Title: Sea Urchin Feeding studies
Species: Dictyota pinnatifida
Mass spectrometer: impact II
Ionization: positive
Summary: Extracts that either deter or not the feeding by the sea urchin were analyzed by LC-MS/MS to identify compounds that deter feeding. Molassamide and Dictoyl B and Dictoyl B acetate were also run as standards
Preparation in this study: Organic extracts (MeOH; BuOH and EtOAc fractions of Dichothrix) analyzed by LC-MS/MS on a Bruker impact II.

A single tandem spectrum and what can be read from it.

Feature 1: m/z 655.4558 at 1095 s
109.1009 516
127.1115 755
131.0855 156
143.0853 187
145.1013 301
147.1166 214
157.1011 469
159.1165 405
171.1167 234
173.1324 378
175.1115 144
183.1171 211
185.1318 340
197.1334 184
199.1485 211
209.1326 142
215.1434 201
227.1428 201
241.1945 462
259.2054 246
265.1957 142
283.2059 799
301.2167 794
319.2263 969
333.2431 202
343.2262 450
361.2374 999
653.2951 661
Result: Tentative composition C40H63O7+.
Fragment ions: m/z 109.1009 C8H13+; m/z 175.1115 C12H15O+; m/z 209.1326 C16H17+; m/z 215.1434 C15H19O+; m/z 227.1428 C16H19O+; m/z 241.1945 C18H25+; m/z 259.2054 C18H27O+; m/z 265.1957 C20H25+; m/z 283.2059 C20H27O+; m/z 301.2167 C20H29O2+; m/z 319.2263 C20H31O3+; m/z 333.2431 C21H33O3+; m/z 343.2262 C22H31O3+; m/z 361.2374 C22H33O4+
